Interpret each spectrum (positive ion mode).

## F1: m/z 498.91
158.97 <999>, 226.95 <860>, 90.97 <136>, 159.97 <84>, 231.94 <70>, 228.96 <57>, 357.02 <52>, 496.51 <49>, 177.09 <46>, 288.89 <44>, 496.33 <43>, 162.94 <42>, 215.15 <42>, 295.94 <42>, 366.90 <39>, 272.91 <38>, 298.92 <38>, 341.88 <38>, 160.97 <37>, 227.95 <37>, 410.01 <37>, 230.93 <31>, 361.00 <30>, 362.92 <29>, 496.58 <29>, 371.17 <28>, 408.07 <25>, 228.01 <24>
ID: Reads as inorganic or metal-containing ion. Confidence 0.80. Retention 11.6 min.

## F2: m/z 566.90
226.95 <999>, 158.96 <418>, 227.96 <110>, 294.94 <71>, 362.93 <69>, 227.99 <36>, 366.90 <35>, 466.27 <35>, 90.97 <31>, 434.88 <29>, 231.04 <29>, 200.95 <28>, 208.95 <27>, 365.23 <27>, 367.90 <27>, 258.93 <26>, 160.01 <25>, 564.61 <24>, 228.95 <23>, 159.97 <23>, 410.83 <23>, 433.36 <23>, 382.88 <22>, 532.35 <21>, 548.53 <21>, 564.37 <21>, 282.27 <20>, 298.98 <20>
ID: Reads as inorganic or metal-containing ion. Confidence 0.80. Retention 11.9 min.

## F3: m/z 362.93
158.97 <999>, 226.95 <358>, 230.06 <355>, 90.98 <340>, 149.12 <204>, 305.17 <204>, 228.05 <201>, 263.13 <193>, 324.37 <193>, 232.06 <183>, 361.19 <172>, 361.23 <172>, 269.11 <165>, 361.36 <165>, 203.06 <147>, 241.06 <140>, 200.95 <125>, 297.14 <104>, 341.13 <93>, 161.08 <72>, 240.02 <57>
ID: Reads as inorganic or metal-containing ion. A better scan would help confirm this. Confidence 0.78. Retention 10.9 min.

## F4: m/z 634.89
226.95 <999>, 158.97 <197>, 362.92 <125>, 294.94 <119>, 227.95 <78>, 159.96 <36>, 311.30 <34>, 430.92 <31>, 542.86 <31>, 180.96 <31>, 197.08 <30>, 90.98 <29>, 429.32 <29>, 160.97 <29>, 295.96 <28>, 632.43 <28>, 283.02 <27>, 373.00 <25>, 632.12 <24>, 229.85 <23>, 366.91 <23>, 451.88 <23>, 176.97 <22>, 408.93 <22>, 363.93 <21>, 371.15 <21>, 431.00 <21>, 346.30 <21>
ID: Reads as inorganic or metal-containing ion. Confidence 0.80. Retention 11.6 min.

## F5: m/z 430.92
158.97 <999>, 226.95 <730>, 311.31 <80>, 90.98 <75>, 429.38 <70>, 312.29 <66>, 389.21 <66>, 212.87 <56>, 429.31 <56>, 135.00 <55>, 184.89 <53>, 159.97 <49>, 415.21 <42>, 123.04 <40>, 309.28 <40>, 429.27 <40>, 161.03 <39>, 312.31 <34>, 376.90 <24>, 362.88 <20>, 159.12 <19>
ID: Reads as inorganic or metal-containing ion. A better scan would help confirm this. Confidence 0.78. Retention 11.0 min.

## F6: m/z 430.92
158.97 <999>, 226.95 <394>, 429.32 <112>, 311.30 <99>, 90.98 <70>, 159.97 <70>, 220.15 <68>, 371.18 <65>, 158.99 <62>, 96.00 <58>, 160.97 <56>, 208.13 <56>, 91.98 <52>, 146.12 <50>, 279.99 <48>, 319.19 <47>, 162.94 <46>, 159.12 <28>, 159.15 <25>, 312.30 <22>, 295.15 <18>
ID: Reads as inorganic or metal-containing ion. Confidence 0.80. Retention 11.6 min.

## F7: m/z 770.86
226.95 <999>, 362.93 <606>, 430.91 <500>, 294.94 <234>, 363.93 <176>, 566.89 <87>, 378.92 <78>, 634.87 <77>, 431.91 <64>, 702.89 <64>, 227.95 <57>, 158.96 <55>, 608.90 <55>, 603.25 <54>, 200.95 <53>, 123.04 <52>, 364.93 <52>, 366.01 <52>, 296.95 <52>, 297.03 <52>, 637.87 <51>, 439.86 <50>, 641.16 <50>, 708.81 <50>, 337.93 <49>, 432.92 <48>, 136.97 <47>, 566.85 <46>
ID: Likely salt cluster ion: C11H7O18F6Na10+. A better scan would help confirm this. Confidence 0.74. Retention 11.5 min.

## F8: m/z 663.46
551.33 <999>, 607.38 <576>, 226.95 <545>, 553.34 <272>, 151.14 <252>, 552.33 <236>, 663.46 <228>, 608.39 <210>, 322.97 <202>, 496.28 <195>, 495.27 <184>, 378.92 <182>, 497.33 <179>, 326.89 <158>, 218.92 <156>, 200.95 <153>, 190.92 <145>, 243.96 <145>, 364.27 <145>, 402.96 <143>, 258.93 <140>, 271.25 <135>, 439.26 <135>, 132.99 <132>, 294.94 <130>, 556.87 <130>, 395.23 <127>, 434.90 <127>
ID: Tentative composition C42H64O4P+. A better scan would help confirm this. Retention 11.9 min.

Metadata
Organism or sample type: Acropora yongei
MS platform: maXis
Run details: method: C18 UPLC, positive ESI, maXis Q-TOF; material: coral tissue extract; extract: 70% methanol
Project: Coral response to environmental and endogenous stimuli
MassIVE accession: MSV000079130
